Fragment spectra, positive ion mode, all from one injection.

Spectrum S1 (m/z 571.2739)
120.0809:23;
171.1493:13 <C9H19N2O+>;
201.1235:19 <C9H17N2O3+>;
219.1493:33 <C13H19N2O+>;
229.1184:31 <C10H17N2O4+>;
229.1550:142 <C11H21N2O3+>;
230.1586:31;
247.1444:41;
307.0966:14;
429.2479:97;
469.2421:43;
541.2630:47 <C26H38N4NaO7+ (loss of CH2O)>;
553.2626:13 <C27H38N4NaO7+ (loss of H2O)>;
571.2746:999 <C27H40N4NaO8+ precursor>
-> Likely formula C27H40N4O8 ([M+Na]+, ion C27H40N4NaO8+). Another ion of the same compound would help confirm this. Eluted at 3.8 min.

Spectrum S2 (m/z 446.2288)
120.0809:45;
128.1071:780 <C7H14NO+>;
156.1022:105 <C8H14NO2+>;
213.1236:61 <C10H17N2O3+>;
218.1178:39;
227.1181:699 <C14H15N2O+>;
228.1218:44;
234.1127:49 <C13H16NO3+>;
245.1288:79 <C14H17N2O2+>;
263.1394:48 <C14H19N2O3+>;
273.1236:999 <C15H17N2O3+>;
274.1271:80;
291.1342:117 <C15H19N2O4+>;
428.2186:33
-> Ion formula probably C23H32N3O6+. Eluted at 4.0 min.

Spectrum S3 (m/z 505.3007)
120.0809:472;
217.1340:130 <C13H17N2O+>;
233.1652:999 <C14H21N2O+>;
234.1687:182;
235.1445:277 <C13H19N2O2+>;
243.1707:306 <C12H23N2O3+>;
245.1292:121 <C14H17N2O2+>;
245.1496:101 <C11H21N2O4+>;
261.1601:348 <C15H21N2O2+>;
263.1393:354 <C14H19N2O3+>;
314.1868:98 <C18H24N3O2+>;
342.1817:117 <C19H24N3O3+>;
356.1973:110 <C20H26N3O3+>;
441.2502:128 <C24H33N4O4+ (loss of C2H8O2)>
-> Likely formula C26H40N4O6 ([M+H]+, ion C26H41N4O6+). Eluted at 4.1 min.

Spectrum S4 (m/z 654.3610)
110.0714:63 <C5H8N3+>;
120.0809:36;
156.0770:220 <C6H10N3O2+>;
233.1651:81 <C14H21N2O+>;
239.1393:329 <C12H19N2O3+>;
273.1236:74 <C15H17N2O3+>;
358.2129:130 <C20H28N3O3+>;
386.2078:285;
387.2112:35;
471.2972:158 <C26H39N4O4+>;
499.2921:999 <C27H39N4O5+>;
500.2954:186;
608.3570:43 <C32H46N7O5+ (loss of CH2O2)>;
654.3618:635 <C33H48N7O7+ precursor>
-> Likely formula C33H47N7O7 ([M+H]+, ion C33H48N7O7+). Eluted at 4.3 min.

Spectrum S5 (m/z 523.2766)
120.0809:999;
131.1182:335 <C6H15N2O+>;
219.1495:496 <C13H19N2O+>;
229.1550:344 <C11H21N2O3+>;
233.1656:194 <C14H21N2O+>;
247.1443:250 <C14H19N2O2+>;
261.1603:143 <C15H21N2O2+>;
277.1550:361 <C15H21N2O3+>;
280.0818:334 <C13H14NO6+>;
365.1707:240 <C18H25N2O6+>;
376.2247:230;
377.2271:149 <C17H33N2O7+>;
393.1660:694 <C19H25N2O7+>;
487.2848:275
-> Likely formula C25H38N4O8 ([M+H]+, ion C25H39N4O8+). Eluted at 3.8 min.

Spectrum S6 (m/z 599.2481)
120.0809:664;
185.1651:382 <C10H21N2O+>;
195.1132:227 <C10H15N2O2+>;
213.1601:310 <C11H21N2O2+>;
233.1652:999 <C14H21N2O+>;
243.1132:757;
261.1601:947;
271.1082:325;
339.0961:334;
356.1978:285;
374.2083:282;
384.1927:235;
402.2032:282;
454.1743:539
-> Ion formula probably C31H36N4NaO7+. Another ion of the same compound would help confirm this. Eluted at 4.0 min.

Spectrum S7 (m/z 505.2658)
120.0809:884;
146.0602:261 <C9H8NO+>;
157.0974:261 <C7H13N2O2+>;
171.1493:261 <C9H19N2O+>;
219.1495:999 <C13H19N2O+>;
233.1653:587 <C14H21N2O+>;
235.1445:297 <C13H19N2O2+>;
243.1706:266 <C12H23N2O3+>;
247.1445:640 <C14H19N2O2+>;
261.1601:285 <C15H21N2O2+>;
263.1393:377 <C14H19N2O3+>;
289.1183:279 <C15H17N2O4+>;
325.1550:341 <C19H21N2O3+>;
330.1815:255 <C18H24N3O3+>
-> Likely formula C25H36N4O7 ([M+H]+, ion C25H37N4O7+). A better scan would help confirm this. Eluted at 4.0 min.

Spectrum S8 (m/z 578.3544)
227.1181:367 <C14H15N2O+>;
233.1652:458 <C14H21N2O+>;
243.1705:530 <C12H23N2O3+>;
245.1287:505 <C14H17N2O2+>;
263.1392:585 <C14H19N2O3+>;
271.1443:673 <C16H19N2O2+>;
273.1235:999 <C15H17N2O3+>;
273.1447:689 <C12H21N2O5+>;
291.1342:954 <C15H19N2O4+>;
358.2130:558 <C20H28N3O3+>;
386.2074:340 <C21H28N3O4+>;
497.2764:291 <C27H37N4O5+ (loss of C2H11NO2)>;
515.2864:337 <C27H39N4O6+ (loss of C2H9NO)>;
533.2974:676 <C27H41N4O7+ (loss of C2H7N)>
-> Likely formula C29H47N5O7 ([M+H]+, ion C29H48N5O7+). A better scan would help confirm this. Eluted at 4.3 min.

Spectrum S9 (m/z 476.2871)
243.1131:83 <C14H15N2O2+>;
297.1601:134 <C18H21N2O2+>;
314.1866:716 <C18H24N3O2+>;
315.1902:78;
325.1551:162;
328.2023:260 <C19H26N3O2+>;
342.1817:719 <C19H24N3O3+>;
343.1850:84;
356.1973:721 <C20H26N3O3+>;
357.2006:102;
413.2552:723 <C23H33N4O3+ (loss of CH5NO2)>;
414.2585:115;
441.2502:999 <C24H33N4O4+ (loss of H2O + NH3)>;
442.2533:179
-> Likely formula C24H34N4O5 ([M+NH4]+, ion C24H38N5O5+). Eluted at 4.1 min.

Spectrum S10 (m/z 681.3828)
102.0550:87 <C4H8NO2+>;
116.0707:98 <C5H10NO2+>;
197.1286:138 <C10H17N2O2+>;
215.1394:145 <C10H19N2O3+>;
225.1236:211 <C11H17N2O3+>;
243.1342:135;
326.1713:84 <C15H24N3O5+>;
354.1663:999 <C16H24N3O6+>;
355.1698:89;
421.2446:75;
439.2556:592;
440.2587:77;
467.2506:581 <C22H35N4O7+>;
468.2539:79
-> Likely formula C32H52N6O10 ([M+H]+, ion C32H53N6O10+). Eluted at 3.9 min.

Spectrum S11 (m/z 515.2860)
120.0811:300;
227.1183:841 <C14H15N2O+>;
233.1651:283 <C14H21N2O+>;
237.1236:146 <C12H17N2O3+>;
243.1709:138 <C12H23N2O3+>;
245.1289:999 <C14H17N2O2+>;
255.1132:345 <C15H15N2O2+>;
255.1336:157 <C12H19N2O4+>;
273.1238:674 <C15H17N2O3+>;
356.1974:368 <C20H26N3O3+>;
374.2080:138 <C20H28N3O4+>;
384.1916:168 <C21H26N3O4+>;
497.2757:140 <C27H37N4O5+ (loss of H2O)>;
515.2860:278 <C27H39N4O6+ precursor>
-> Likely formula C27H38N4O6 ([M+H]+, ion C27H39N4O6+). Class: Carboxylic acids and derivatives. Eluted at 4.2 min.

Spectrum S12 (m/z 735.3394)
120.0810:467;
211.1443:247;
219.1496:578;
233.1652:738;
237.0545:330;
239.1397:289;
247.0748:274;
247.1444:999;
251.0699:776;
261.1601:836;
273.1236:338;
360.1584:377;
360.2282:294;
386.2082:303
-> No formula scored well. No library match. Eluted at 4.0 min.

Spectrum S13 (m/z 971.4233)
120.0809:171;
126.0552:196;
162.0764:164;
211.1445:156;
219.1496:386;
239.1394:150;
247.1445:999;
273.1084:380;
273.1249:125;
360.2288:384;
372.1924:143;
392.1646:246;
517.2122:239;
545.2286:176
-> Small ions: 126.0552 C6H8NO2+. No formula scored well. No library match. Eluted at 4.0 min.

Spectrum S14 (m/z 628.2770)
489.2474:12;
507.2583:464 <C28H35N4O5+>;
508.2616:83;
539.2302:25 <C31H31N4O5+ (loss of C3H7NO2)>;
541.2457:101 <C31H33N4O5+ (loss of C3H5NO2)>;
542.2486:15;
566.2765:21 <C33H36N5O4+ (loss of CH2O3)>;
567.2615:135 <C33H35N4O5+ (loss of CH3NO2)>;
568.2650:28;
583.2570:98 <C33H35N4O6+ (loss of CH3NO)>;
584.2597:18;
600.2839:12;
610.2676:24 <C34H36N5O6+ (loss of H2O)>;
628.2784:999 <C34H38N5O7+ precursor>
-> Ion formula probably C34H38N5O7+. A better scan would help confirm this. Eluted at 4.1 min.
Chance of each structure for C34H37N5O7 [M+H]+: NC(Cc1ccccc1)C(=O)NC(Cc1c[nH]c2ccccc12)C(=O)NC(Cc1ccccc1)C(=O)NC(CCC(=O)O)C(=O)O (in silico), p=12%; something else, p=88%

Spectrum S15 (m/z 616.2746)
120.0809:658;
185.1650:302 <C10H21N2O+>;
213.1600:395 <C11H21N2O2+>;
233.1651:999 <C14H21N2O+>;
243.1132:655;
261.1601:993;
271.1080:405;
339.0957:377;
356.1972:406;
384.1921:382;
402.2026:291;
454.1743:966;
483.2610:461;
500.1794:259
-> Ion formula probably C31H39N5NaO7+. Another ion of the same compound would help confirm this. Eluted at 4.0 min.

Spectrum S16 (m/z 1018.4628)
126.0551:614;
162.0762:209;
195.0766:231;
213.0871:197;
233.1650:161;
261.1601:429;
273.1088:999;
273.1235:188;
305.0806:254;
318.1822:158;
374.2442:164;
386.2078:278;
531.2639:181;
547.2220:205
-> Small ions: 126.0551 C6H8NO2+. No formula scored well. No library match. Eluted at 4.2 min.

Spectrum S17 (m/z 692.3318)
120.0808:272;
194.0484:219 <C6H12NO4S+>;
199.1808:134 <C11H23N2O+>;
227.1758:149 <C12H23N2O2+>;
233.1651:664 <C14H21N2O+>;
261.1600:999 <C15H21N2O2+>;
262.1632:143;
273.1237:174;
301.0858:123;
340.2017:131;
368.1968:158;
386.2080:326;
431.1270:123 <C21H23N2O6S+>;
579.2487:198 <C27H39N4O8S+>
-> Likely formula C33H49N5O9S ([M+H]+, ion C33H50N5O9S+). Eluted at 4.3 min.

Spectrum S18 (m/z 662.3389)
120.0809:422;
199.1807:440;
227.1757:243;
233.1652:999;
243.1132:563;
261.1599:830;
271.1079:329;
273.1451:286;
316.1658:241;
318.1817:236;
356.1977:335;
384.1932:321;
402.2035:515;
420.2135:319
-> No formula scored well. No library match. Eluted at 4.3 min.

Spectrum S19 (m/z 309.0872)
263.0818:270 <C16H11N2O2+ (loss of CH2O2)>;
264.0857:16;
281.0924:440 <C16H13N2O3+ (loss of CO)>;
282.0958:41;
309.0873:999 <C17H13N2O4+ precursor>
-> Likely Flazin, O=C(O)c1cc2c([nH]c3ccccc32)c(-c2ccc(CO)o2)n1 (C17H12N2O4, [M+H]+). Eluted at 4.0 min.
Chance of each structure for C17H12N2O4 [M+H]+: Flazin, O=C(O)c1cc2c([nH]c3ccccc32)c(-c2ccc(CO)o2)n1, p=76%; something else, p=24%

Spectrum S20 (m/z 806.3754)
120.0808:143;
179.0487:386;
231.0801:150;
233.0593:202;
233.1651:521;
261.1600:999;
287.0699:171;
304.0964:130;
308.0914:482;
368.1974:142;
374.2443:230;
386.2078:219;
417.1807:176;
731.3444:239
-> Mass differences fit C2H5NO2 to 731.3444. No formula scored well. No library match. Eluted at 4.3 min.

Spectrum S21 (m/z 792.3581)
120.0809:172;
179.0488:388;
219.1496:454 <C13H19N2O+>;
231.0802:164;
233.0594:179;
239.1392:154 <C12H19N2O3+>;
247.1445:999 <C14H19N2O2+>;
273.1242:152;
287.0700:168;
308.0915:478;
354.1823:147;
360.2287:279 <C20H30N3O3+>;
372.1930:186;
717.3292:277 <C34H49N6O9S+ (loss of C2H5NO2)>
-> Ion formula probably C36H54N7O11S+. A better scan would help confirm this. Eluted at 4.0 min.

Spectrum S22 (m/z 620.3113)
120.0808:253;
199.1806:191 <C11H23N2O+>;
233.1651:919 <C14H21N2O+>;
247.0749:254;
255.1129:137;
261.1600:999 <C15H21N2O2+>;
273.1236:142;
316.1659:152;
331.1113:182;
359.1063:310 <C18H19N2O4S+>;
360.1591:192 <C15H26N3O5S+>;
368.1973:205;
386.2079:240;
444.1956:131 <C23H30N3O4S+>
-> Likely formula C30H45N5O7S ([M+H]+, ion C30H46N5O7S+). Eluted at 4.3 min.

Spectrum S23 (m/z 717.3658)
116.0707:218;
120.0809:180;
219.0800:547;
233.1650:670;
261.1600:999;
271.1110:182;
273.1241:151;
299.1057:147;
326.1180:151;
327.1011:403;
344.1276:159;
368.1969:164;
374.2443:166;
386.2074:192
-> Small ions: 116.0707 C5H10NO2+. No formula scored well. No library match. Eluted at 4.3 min.

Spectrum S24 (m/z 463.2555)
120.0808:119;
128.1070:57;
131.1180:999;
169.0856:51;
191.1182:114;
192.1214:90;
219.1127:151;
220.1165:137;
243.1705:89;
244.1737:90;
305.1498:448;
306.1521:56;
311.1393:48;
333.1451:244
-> Small ions: 131.1180 C6H15N2O+. Candidate ion formulas, none certain: C23H35N4O6+ (92% of fragment height). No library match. Eluted at 3.9 min.

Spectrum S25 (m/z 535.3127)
120.0809:959;
233.1652:999 <C14H21N2O+>;
234.1686:92;
243.1706:396 <C12H23N2O3+>;
245.1286:74 <C14H17N2O2+>;
247.1443:65 <C14H19N2O2+>;
257.1289:99 <C15H17N2O2+>;
257.1499:78 <C12H21N2O4+>;
261.1600:345 <C15H21N2O2+>;
273.1238:102 <C15H17N2O3+>;
277.1550:346 <C15H21N2O3+>;
293.1497:65 <C15H21N2O4+>;
390.2392:454 <C21H32N3O4+>;
501.3076:181
-> Likely formula C27H42N4O7 ([M+H]+, ion C27H43N4O7+). Eluted at 3.8 min.

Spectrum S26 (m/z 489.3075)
120.0809:409;
185.1652:51 <C10H21N2O+>;
213.1597:57 <C11H21N2O2+>;
219.1495:999 <C13H19N2O+>;
220.1530:75;
229.1549:60 <C11H21N2O3+>;
233.1651:119 <C14H21N2O+>;
243.1707:783 <C12H23N2O3+>;
244.1744:64;
247.1444:743 <C14H19N2O2+>;
248.1480:71;
261.1600:88 <C15H21N2O2+>;
342.2385:39;
360.2287:37
-> Ion formula probably C26H41N4O5+. Eluted at 3.8 min.

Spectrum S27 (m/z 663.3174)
120.0810:360;
179.0489:359 <C13H7O+>;
185.1653:241 <C10H21N2O+>;
213.1602:219 <C11H21N2O2+>;
219.1494:663 <C13H19N2O+>;
231.0799:248 <C17H11O+>;
233.1654:722 <C14H21N2O+>;
247.1445:999 <C14H19N2O2+>;
261.1602:933 <C15H21N2O2+>;
273.1237:237 <C15H17N2O3+>;
287.0700:332 <C19H11O3+>;
304.0963:296 <C19H14NO3+>;
340.2027:178 <C20H26N3O2+>;
372.1926:210 <C20H26N3O4+>
-> Ion formula probably C39H43N4O6+. Eluted at 4.0 min.

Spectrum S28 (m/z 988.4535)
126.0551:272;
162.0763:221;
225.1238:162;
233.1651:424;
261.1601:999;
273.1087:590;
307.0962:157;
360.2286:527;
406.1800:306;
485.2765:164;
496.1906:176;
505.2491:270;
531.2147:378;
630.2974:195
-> Small ions: 126.0551 C6H8NO2+. No formula scored well. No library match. Eluted at 4.1 min.

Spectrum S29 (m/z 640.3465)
110.0714:87 <C5H8N3+>;
156.0770:276 <C6H10N3O2+>;
225.1240:104 <C11H17N2O3+>;
233.1651:44 <C14H21N2O+>;
239.1394:202 <C12H19N2O3+>;
245.1287:51 <C14H17N2O2+>;
273.1235:77 <C15H17N2O3+>;
344.1970:73 <C19H26N3O3+>;
372.1922:143;
386.2080:148;
457.2817:190 <C25H37N4O4+>;
485.2766:999 <C26H37N4O5+>;
486.2798:186;
640.3464:727 <C32H46N7O7+ precursor>
-> Likely formula C32H45N7O7 ([M+H]+, ion C32H46N7O7+). Eluted at 3.9 min.

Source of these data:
Organism or sample type: Streptomyces sp.
MS platform: Q Exactive
Medium: ISP-2 agar
Time: 14 days
Material: culture extract
Extract: methanol
Method: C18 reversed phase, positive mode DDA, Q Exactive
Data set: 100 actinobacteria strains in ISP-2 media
